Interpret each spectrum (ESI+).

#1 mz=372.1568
60.0448:10[C2H6NO+] 70.0655:89[C4H8N+] 72.0811:40[C4H10N+] 84.0445:24[C4H6NO+] 84.0809:49[C5H10N+] 86.0966:93[C5H12N+] 110.0714:22[C5H8N3+] 120.0807:12[C8H10N+] 129.1024:58[C6H13N2O+] 372.1565:100[precursor]
Annotation: Ion formula probably C14H27N3NaO5S+. Another ion of the same compound would help confirm this. Estimated probability 0.70. Retention time: 130 s.

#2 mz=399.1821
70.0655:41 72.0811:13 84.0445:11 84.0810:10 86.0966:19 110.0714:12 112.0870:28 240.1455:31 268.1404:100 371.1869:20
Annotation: Neutral losses: CO to 371.1869. Low-mass fragments fit 112.0870 C5H10N3+, 110.0714 C5H8N3+, 86.0966 C5H12N+, 84.0810 C5H10N+, 84.0445 C4H6NO+, 72.0811 C4H10N+, 70.0655 C4H8N+. Possible markers: 86.0966 (leucine or isoleucine immonium), 70.0655 (proline immonium). Formula: undetermined. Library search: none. Retention time: 131 s.

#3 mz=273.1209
70.0654:8[C4H8N+] 72.0810:7[C4H10N+] 84.0810:12[C5H10N+] 86.0965:13[C5H12N+] 110.0713:14 120.0808:29[C8H10N+] 129.1021:8[C6H13N2O+] 221.1033:2 249.0986:4 273.1209:100[precursor]
Annotation: Likely formula C13H18N2O3 ([M+Na]+, ion C13H18N2NaO3+). Class: Carboxylic acids and derivatives. Another ion of the same compound would help confirm this. Estimated probability 0.83. Retention time: 133 s.

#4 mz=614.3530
70.0655:100[C4H8N+] 72.0810:49[C4H10N+] 84.0808:42[C5H10N+] 86.0967:63[C5H12N+] 129.1024:81[C6H13N2O+] 157.0973:34[C7H13N2O2+] 185.1288:26[C9H17N2O2+] 187.1080:97[C8H15N2O3+] 242.1503:34[C11H20N3O3+] 274.1400:41
Annotation: Likely formula C27H47N7O9 ([M+H]+, ion C27H48N7O9+). Class: Polypeptides. Estimated probability 0.86. Retention time: 134 s.
Possible structures for C27H47N7O9 [M+H]+ (probability): 0.11 CC(C)CC(N)C(=O)NC(C)C(=O)NCC(=O)NC(C(=O)NC(CO)C(=O)N1CCCC1C(=O)NC(C)C(=O)O)C(C)C (in silico) | 0.89 none of these

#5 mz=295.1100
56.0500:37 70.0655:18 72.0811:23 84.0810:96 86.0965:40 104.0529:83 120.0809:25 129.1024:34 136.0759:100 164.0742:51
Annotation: Low-mass fragments fit 136.0759 C8H10NO+, 129.1024 C6H13N2O+, 120.0809 C8H10N+, 86.0965 C5H12N+, 84.0810 C5H10N+, 72.0811 C4H10N+, 70.0655 C4H8N+, 56.0500 C3H6N+. Possible markers: 136.0759 (tyrosine immonium), 120.0809 (phenylalanine immonium), 86.0965 (leucine or isoleucine immonium). Ranked ion formulas (unconfirmed): C14H19N2O3S+ 0.09. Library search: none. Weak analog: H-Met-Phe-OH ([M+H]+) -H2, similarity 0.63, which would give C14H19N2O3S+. Retention time: 141 s.

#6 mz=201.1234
60.0449:34[C2H6NO+] 70.0654:6[C4H8N+] 72.0811:27[C4H10N+] 86.0966:100[C5H12N+] 87.0554:18[C3H7N2O+] 102.0550:6[C4H8NO2+] 105.0662:5[C3H9N2O2+] 128.1071:26[C7H14NO+] 160.0760:6 173.1287:60[C8H17N2O2+]
Annotation: Likely formula C9H16N2O3 ([M+H]+, ion C9H17N2O3+). Class: Carboxylic acids and derivatives. Estimated probability 0.87. Retention time: 144 s.
Possible structures for C9H16N2O3 [M+H]+ (probability): 0.29 Cyclo-(Ile-Ser), CCC(C)C1NC(=O)C(CO)NC1=O | 0.19 CC(C)CC1N=C(O)C(CO)N=C1O | 0.52 none of these

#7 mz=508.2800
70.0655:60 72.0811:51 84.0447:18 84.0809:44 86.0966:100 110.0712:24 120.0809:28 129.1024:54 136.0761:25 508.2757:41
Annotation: Ranked ion formulas (unconfirmed): C29H38N3O5+ 0.71. Top candidate: [M+H]+ of C29H37N3O5. Under C29H38N3O5+: peaks explained: 136.0761 C8H10NO+, 129.1024 C6H13N2O+, 120.0809 C8H10N+, 110.0712 C5H8N3+, 86.0966 C5H12N+, 84.0809 C5H10N+, 84.0447 C4H6NO+, 72.0811 C4H10N+, 70.0655 C4H8N+. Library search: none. Retention time: 148 s.

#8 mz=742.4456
70.0654:79[C4H8N+] 72.0811:19[C4H10N+] 84.0445:39[C4H6NO+] 84.0811:26[C5H10N+] 86.0966:100[C5H12N+] 101.0711:28[C4H9N2O+] 110.0714:20[C5H8N3+] 129.1022:29[C6H13N2O+] 239.1146:18[C10H15N4O3+] 242.1507:18[C11H20N3O3+]
Annotation: Ion formula probably C38H60N7O8+. This scan alone may not settle the call. Estimated probability 0.72. Retention time: 169 s.

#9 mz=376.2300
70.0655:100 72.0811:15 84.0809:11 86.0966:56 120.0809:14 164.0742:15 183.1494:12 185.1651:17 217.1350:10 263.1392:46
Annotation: Low-mass fragments fit 120.0809 C8H10N+, 86.0966 C5H12N+, 84.0809 C5H10N+, 72.0811 C4H10N+, 70.0655 C4H8N+. Possible markers: 86.0966 (leucine or isoleucine immonium), 70.0655 (proline immonium). Formula: undetermined. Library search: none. Retention time: 178 s.

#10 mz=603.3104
70.0655:100[C4H8N+] 72.0811:41[C4H10N+] 84.0445:21[C4H6NO+] 84.0809:28[C5H10N+] 86.0966:83[C5H12N+] 110.0710:21[C5H8N3+] 120.0808:27[C8H10N+] 129.1024:40[C6H13N2O+] 136.0759:15[C8H10NO+] 603.3121:9[precursor]
Annotation: Ion formula probably C27H44N6NaO8+. Another ion of the same compound would help confirm this. Estimated probability 0.84. Retention time: 178 s.

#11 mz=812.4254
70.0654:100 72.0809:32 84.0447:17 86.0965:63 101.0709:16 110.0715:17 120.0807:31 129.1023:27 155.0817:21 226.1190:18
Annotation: Low-mass fragments fit 155.0817 C7H11N2O2+, 129.1023 C6H13N2O+, 120.0807 C8H10N+, 110.0715 C5H8N3+, 101.0709 C4H9N2O+, 86.0965 C5H12N+, 84.0447 C4H6NO+, 72.0809 C4H10N+, 70.0654 C4H8N+. Possible markers: 120.0807 (phenylalanine immonium), 110.0715 (histidine immonium), 86.0965 (leucine or isoleucine immonium). Formula: undetermined. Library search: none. Retention time: 190 s.

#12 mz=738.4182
70.0655:100[C4H8N+] 72.0812:38[C4H10N+] 84.0809:22[C5H10N+] 86.0966:100[C5H12N+] 110.0714:13[C5H8N3+] 120.0812:18[C8H10N+] 129.1025:22[C6H13N2O+] 136.0759:30[C8H10NO+] 157.1338:13[C8H17N2O+] 171.1495:20[C9H19N2O+]
Annotation: Likely formula C36H57N7O8 ([M+Na]+, ion C36H57N7NaO8+). Class: Polypeptides. Another ion of the same compound would help confirm this. Estimated probability 0.82. Retention time: 209 s.

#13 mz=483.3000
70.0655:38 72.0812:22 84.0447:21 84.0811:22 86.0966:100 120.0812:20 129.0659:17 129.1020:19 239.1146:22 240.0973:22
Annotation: Low-mass fragments fit 129.0659 C5H9N2O2+, 120.0812 C8H10N+, 86.0966 C5H12N+, 84.0811 C5H10N+, 84.0447 C4H6NO+, 72.0812 C4H10N+, 70.0655 C4H8N+. Possible markers: 120.0812 (phenylalanine immonium), 86.0966 (leucine or isoleucine immonium), 84.0811 (lysine or pipecolate immonium). Ranked ion formulas (unconfirmed): C24H43N4O4S+ 0.15. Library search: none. Retention time: 216 s.

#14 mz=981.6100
70.0654:100[C4H8N+] 84.0444:11[C4H6NO+] 84.0810:9[C5H10N+] 86.0966:55[C5H12N+] 120.0811:9[C8H10N+] 129.1020:26[C6H13N2O+] 203.1027:9[C8H15N2O4+] 230.1131:10[C9H16N3O4+] 535.1718:8 873.4144:8
Annotation: Likely formula C45H80N12O12 ([M+H]+, ion C45H81N12O12+). This scan alone may not settle the call. Estimated probability 0.78. Retention time: 217 s.
Possible structures for C45H80N12O12 [M+H]+ (probability): 0.11 CC(C)CC(NC(=O)C(N)CCCN=C(N)N)C(=O)NC(CC(C)C)C(=O)NC(CC(C)C)C(=O)N1CCCC1C(=O)NCC(=O)NC(CCC(=O)O)C(=O)NC(CC(C)C)C(=O)NC(C)C(=O)O | 0.89 none of these

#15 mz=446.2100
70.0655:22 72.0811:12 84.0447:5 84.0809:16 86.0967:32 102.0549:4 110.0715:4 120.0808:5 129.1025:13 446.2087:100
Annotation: Ranked ion formulas (unconfirmed): C23H32N3O4S+ 0.66. Top candidate: [M+H]+ of C23H31N3O4S. Under C23H32N3O4S+: fragment formulas: 129.1025 C6H13N2O+, 120.0808 C8H10N+, 110.0715 C5H8N3+, 102.0549 C4H8NO2+, 86.0967 C5H12N+, 84.0809 C5H10N+, 84.0447 C4H6NO+, 72.0811 C4H10N+, 70.0655 C4H8N+. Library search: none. Retention time: 219 s.

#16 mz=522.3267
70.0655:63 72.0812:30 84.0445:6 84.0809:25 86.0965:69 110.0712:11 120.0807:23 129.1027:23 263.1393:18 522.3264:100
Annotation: Low-mass fragments fit 129.1027 C6H13N2O+, 120.0807 C8H10N+, 110.0712 C5H8N3+, 86.0965 C5H12N+, 84.0809 C5H10N+, 84.0445 C4H6NO+, 72.0812 C4H10N+, 70.0655 C4H8N+. Possible markers: 120.0807 (phenylalanine immonium), 110.0712 (histidine immonium), 86.0965 (leucine or isoleucine immonium). Formula: undetermined. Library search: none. Retention time: 222 s.

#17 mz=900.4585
70.0655:100[C4H8N+] 72.0810:27[C4H10N+] 86.0966:66[C5H12N+] 101.0707:11[C4H9N2O+] 110.0713:32[C5H8N3+] 115.0865:10[C5H11N2O+] 120.0816:10[C8H10N+] 183.1497:9[C10H19N2O+] 211.1443:9[C11H19N2O2+] 635.6786:9
Annotation: Likely formula C44H63N9O10 ([M+Na]+, ion C44H63N9NaO10+). Another ion of the same compound would help confirm this. Estimated probability 0.85. Retention time: 223 s.

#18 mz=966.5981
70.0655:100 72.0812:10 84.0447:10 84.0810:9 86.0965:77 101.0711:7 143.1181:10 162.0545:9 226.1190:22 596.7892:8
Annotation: Low-mass fragments fit 143.1181 C7H15N2O+, 101.0711 C4H9N2O+, 86.0965 C5H12N+, 84.0810 C5H10N+, 84.0447 C4H6NO+, 72.0812 C4H10N+, 70.0655 C4H8N+. Possible markers: 86.0965 (leucine or isoleucine immonium), 70.0655 (proline immonium). Formula: undetermined. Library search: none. Retention time: 228 s.

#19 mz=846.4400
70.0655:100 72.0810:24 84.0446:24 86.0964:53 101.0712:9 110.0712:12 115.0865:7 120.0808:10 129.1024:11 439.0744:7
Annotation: Low-mass fragments fit 129.1024 C6H13N2O+, 120.0808 C8H10N+, 115.0865 C5H11N2O+, 110.0712 C5H8N3+, 101.0712 C4H9N2O+, 86.0964 C5H12N+, 84.0446 C4H6NO+, 72.0810 C4H10N+, 70.0655 C4H8N+. Possible markers: 86.0964 (leucine or isoleucine immonium), 84.0446 (glutamate or glutamine fragment), 70.0655 (proline immonium). Formula: undetermined. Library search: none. Retention time: 228 s.

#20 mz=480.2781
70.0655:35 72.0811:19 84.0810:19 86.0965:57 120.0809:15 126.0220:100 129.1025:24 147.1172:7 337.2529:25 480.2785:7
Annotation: Low-mass fragments fit 147.1172 C11H15+, 129.1025 C6H13N2O+, 120.0809 C8H10N+, 86.0965 C5H12N+, 84.0810 C5H10N+, 72.0811 C4H10N+, 70.0655 C4H8N+. Possible markers: 120.0809 (phenylalanine immonium), 86.0965 (leucine or isoleucine immonium), 84.0810 (lysine or pipecolate immonium). Formula: undetermined. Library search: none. Retention time: 231 s.

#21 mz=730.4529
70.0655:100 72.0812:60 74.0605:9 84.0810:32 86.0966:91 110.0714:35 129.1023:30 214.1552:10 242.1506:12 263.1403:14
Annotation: Low-mass fragments fit 129.1023 C6H13N2O+, 110.0714 C5H8N3+, 86.0966 C5H12N+, 84.0810 C5H10N+, 74.0605 C3H8NO+, 72.0812 C4H10N+, 70.0655 C4H8N+. Possible markers: 110.0714 (histidine immonium), 86.0966 (leucine or isoleucine immonium), 84.0810 (lysine or pipecolate immonium). Formula: undetermined. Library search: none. Retention time: 237 s.

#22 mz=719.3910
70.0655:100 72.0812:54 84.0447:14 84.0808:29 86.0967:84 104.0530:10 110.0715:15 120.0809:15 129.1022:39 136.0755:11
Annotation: Low-mass fragments fit 120.0809 C8H10N+, 110.0715 C5H8N3+, 86.0967 C5H12N+, 84.0808 C5H10N+, 84.0447 C4H6NO+, 72.0812 C4H10N+, 70.0655 C4H8N+. Possible markers: 120.0809 (phenylalanine immonium), 110.0715 (histidine immonium), 86.0967 (leucine or isoleucine immonium). Ranked ion formulas (unconfirmed): C41H55N2O9+ 0.08. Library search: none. Retention time: 248 s.

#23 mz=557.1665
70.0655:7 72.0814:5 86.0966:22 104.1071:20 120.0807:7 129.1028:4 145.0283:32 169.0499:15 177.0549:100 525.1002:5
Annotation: Low-mass fragments fit 120.0807 C8H10N+, 104.1071 C5H14NO+, 86.0966 C5H12N+, 70.0655 C4H8N+. Possible markers: 104.1071 (choline), 86.0966 (leucine or isoleucine immonium). Formula: undetermined. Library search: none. Retention time: 280 s.

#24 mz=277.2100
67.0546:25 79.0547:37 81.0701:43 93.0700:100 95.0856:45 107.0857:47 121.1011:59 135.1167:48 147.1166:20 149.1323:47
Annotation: Low-mass fragments fit 67.0546 C5H7+. Formula: undetermined. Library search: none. Retention time: 286 s.

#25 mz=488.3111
72.0812:16[C4H10N+] 86.0967:27[C5H12N+] 104.1071:100[C5H14NO+] 429.2380:57[C20H39NaO6P+] 488.3081:5[precursor]
Annotation: Likely formula C23H48NO6P ([M+Na]+, ion C23H48NNaO6P+). Class: Glycerophospholipids. Estimated probability 0.97. Retention time: 360 s.

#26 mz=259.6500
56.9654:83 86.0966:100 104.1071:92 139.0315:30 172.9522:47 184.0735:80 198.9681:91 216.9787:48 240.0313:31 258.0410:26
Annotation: Formula: undetermined. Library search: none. Retention time: 378 s.

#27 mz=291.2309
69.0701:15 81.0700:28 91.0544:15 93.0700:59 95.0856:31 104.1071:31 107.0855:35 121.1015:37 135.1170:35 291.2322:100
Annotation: Low-mass fragments fit 135.1170 C10H15+, 121.1015 C9H13+, 107.0855 C8H11+, 95.0856 C7H11+, 93.0700 C7H9+, 91.0544 C7H7+, 81.0700 C6H9+, 69.0701 C5H9+. Possible markers: 91.0544 (benzyl or tropylium). Formula: undetermined. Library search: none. Retention time: 385 s.

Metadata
Organism: Mus musculus
Acquired on: Q Exactive
Run details: extract: methanol-water (1:1); material: stomach; method: reverse phase C18, positive ESI, Q Exactive
Dataset: ABX 3D Mouse Plates 1-16
